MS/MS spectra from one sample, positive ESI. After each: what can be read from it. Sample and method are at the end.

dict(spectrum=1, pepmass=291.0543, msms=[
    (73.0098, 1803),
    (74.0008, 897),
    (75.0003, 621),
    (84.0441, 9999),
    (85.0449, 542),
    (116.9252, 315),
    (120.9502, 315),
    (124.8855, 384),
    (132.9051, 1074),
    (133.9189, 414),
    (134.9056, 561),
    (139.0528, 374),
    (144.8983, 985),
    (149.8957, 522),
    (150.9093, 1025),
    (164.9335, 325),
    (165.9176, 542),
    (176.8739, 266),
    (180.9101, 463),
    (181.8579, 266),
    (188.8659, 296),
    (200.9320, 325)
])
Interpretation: Reads as inorganic or metal-containing ion. RT 1.7 min.

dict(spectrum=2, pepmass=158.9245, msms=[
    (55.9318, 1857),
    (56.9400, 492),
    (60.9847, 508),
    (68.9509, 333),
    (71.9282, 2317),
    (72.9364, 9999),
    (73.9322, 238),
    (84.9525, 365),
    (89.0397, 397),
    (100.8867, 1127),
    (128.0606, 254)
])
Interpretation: Reads as inorganic or metal-containing ion. RT 1.8 min.

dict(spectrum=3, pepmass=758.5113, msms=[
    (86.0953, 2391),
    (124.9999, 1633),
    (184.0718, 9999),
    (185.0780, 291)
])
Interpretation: Likely the lipid PC 36:7 (C44H74NO8P, [M+H-H2O]+). RT 5.4 min.
Peaks: 86.0953 = C5H12N+; 124.9999 = C2H6O4P+; 184.0718 = C5H15NO4P+

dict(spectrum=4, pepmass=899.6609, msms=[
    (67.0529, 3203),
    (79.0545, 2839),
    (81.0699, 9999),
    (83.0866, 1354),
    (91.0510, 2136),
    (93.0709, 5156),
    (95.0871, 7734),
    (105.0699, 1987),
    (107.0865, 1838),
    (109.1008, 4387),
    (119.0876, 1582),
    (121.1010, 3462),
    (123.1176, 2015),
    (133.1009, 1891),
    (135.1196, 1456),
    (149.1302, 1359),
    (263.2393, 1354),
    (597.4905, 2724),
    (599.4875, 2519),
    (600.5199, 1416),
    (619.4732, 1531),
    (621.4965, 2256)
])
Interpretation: Tentative composition C54H91O10+. RT 4.8 min.
Possible structures for C54H90O10 [M+H]+ (probability): CCCCCCCCCCCCCCCC(=O)OCC1=CC2C(=O)C3(CC4(C)OC4(OC(=O)C(C)C(C)C)C3(O)C1O)C(C)CC1(OC(=O)CCCCCCCCCCC)C2C1(C)C: 0.10; kansuiphorin B, CCCCCCCCCCCCCCCC(=O)OCC12OC1C1C(=O)C3(C=C(C)C(OC(=O)C(C)C(C)C)C3(O)C2O)C(C)CC2(OC(=O)CCCCCCCCCCC)C1C2(C)C: 0.07; something else: 0.83
Peaks: 67.0529 = C5H7+; 79.0545 = C6H7+; 81.0699 = C6H9+; 83.0866 = C6H11+; 93.0709 = C7H9+; 95.0871 = C7H11+; 105.0699 = C8H9+; 107.0865 = C8H11+; 109.1008 = C8H13+; 121.1010 = C9H13+; 123.1176 = C9H15+; 133.1009 = C10H13+; 263.2393 = C18H31O+; 597.4905 = C39H65O4+; 599.4875 = C35H67O7+; 621.4965 = C34H69O9+

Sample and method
Source: Allium sativum
Mass spectrometer: Xevo G2-S QTof
Study design: Ethanolic extracts of garlic bulbs from several Philippine locations and imported garlic were profiled by LC-MS/MS to compare flavor-related metabolites such as gamma-glutamyl dipeptides, oligosaccharides and lipids. The design compares garlic by origin and cultivar.
Sample metadata: latitude and longitude as deposited: 32.88 N, 117.23 W; extract: ethanol (100%); material: garlic cloves; setting: Batanes, authenticated native cultivar
Title: Dataset Creation from GNPS Molcular Networking
Tags: Phillipine Garlic, Allium sativum
